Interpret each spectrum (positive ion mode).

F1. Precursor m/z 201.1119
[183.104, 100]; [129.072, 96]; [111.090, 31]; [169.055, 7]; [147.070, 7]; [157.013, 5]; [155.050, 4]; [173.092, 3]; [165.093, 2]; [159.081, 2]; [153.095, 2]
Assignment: Tentative composition C10H17O4+. This scan alone may not settle the call. Some main peaks are unassigned, so the spectrum may be mixed. Observed at 366 s.

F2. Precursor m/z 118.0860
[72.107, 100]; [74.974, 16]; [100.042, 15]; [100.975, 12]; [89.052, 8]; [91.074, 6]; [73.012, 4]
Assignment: Tentative composition C5H12NO2+. Some main peaks are unassigned, so the spectrum may be mixed. Observed at 366 s.

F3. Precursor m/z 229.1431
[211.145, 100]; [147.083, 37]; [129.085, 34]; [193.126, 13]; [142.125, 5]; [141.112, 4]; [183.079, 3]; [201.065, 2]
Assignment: Tentative composition C12H21O4+. This scan alone may not settle the call. Some main peaks are unassigned, so the spectrum may be mixed. Observed at 366 s.

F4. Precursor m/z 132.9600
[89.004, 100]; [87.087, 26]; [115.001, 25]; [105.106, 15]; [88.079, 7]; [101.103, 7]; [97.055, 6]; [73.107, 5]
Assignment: Reads as inorganic or metal-containing ion. This scan alone may not settle the call. Observed at 366 s.

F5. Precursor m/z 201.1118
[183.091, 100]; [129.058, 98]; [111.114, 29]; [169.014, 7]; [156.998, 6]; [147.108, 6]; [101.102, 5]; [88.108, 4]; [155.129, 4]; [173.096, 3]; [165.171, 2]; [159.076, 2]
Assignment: Tentative composition C10H17O4+. This scan alone may not settle the call. Some main peaks are unassigned, so the spectrum may be mixed. Observed at 367 s.

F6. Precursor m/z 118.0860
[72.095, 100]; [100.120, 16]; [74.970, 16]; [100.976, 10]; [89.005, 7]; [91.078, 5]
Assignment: Tentative composition C5H12NO2+. Some main peaks are unassigned, so the spectrum may be mixed. Observed at 367 s.

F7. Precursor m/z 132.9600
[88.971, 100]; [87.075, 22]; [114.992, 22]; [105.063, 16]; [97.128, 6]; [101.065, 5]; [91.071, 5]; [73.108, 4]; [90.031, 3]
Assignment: Reads as inorganic or metal-containing ion. This scan alone may not settle the call. Observed at 367 s.

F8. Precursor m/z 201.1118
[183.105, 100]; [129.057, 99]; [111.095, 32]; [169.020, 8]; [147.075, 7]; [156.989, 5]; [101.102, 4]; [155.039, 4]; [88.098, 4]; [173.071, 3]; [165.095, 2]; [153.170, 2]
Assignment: Tentative composition C10H17O4+. This scan alone may not settle the call. Some main peaks are unassigned, so the spectrum may be mixed. Observed at 368 s.

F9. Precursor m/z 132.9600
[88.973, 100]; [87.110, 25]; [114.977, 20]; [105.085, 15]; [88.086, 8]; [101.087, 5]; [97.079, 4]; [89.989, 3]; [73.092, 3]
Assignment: Reads as inorganic or metal-containing ion. This scan alone may not settle the call. Observed at 368 s.

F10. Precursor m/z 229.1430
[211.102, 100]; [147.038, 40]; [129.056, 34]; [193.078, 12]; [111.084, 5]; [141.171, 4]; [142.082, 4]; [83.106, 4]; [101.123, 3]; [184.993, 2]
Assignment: Tentative composition C12H21O4+. This scan alone may not settle the call. Some main peaks are unassigned, so the spectrum may be mixed. Observed at 369 s.

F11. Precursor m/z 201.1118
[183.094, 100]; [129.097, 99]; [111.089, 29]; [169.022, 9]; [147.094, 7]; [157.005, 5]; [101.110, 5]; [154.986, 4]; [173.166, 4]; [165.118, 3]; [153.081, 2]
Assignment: Tentative composition C10H17O4+. This scan alone may not settle the call. Some main peaks are unassigned, so the spectrum may be mixed. Observed at 369 s.

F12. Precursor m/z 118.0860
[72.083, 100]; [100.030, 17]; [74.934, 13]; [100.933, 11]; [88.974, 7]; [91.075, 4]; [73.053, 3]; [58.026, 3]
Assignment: The ion is C5H12NO2+. Observed at 369 s.

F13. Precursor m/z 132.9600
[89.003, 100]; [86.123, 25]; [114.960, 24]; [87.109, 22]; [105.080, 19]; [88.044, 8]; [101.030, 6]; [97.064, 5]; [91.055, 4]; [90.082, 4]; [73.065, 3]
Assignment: Reads as inorganic or metal-containing ion. This scan alone may not settle the call. Observed at 370 s.

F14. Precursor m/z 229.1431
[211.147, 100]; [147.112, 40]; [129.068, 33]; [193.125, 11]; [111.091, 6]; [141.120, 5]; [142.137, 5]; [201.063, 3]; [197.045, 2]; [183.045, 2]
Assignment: Tentative composition C12H21O4+. This scan alone may not settle the call. Some main peaks are unassigned, so the spectrum may be mixed. Observed at 370 s.

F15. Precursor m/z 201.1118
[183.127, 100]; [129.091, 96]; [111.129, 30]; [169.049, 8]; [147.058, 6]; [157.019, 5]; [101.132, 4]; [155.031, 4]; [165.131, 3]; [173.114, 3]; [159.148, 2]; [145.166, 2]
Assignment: Tentative composition C10H17O4+. This scan alone may not settle the call. Some main peaks are unassigned, so the spectrum may be mixed. Observed at 370 s.

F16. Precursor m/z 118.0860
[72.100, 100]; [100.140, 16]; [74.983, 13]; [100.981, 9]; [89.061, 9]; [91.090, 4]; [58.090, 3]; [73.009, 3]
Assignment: Tentative composition C5H12NO2+. Some main peaks are unassigned, so the spectrum may be mixed. Observed at 370 s.

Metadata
Sample origin: Homo sapiens
Acquired on: LTQ Orbitrap Velos (Thermo Scientific)
Preparation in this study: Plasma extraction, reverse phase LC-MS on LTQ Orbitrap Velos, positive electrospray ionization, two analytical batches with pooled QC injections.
Material: maternal plasma
Title: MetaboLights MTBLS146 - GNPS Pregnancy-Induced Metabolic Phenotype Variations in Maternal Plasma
Keywords: Homo sapiens
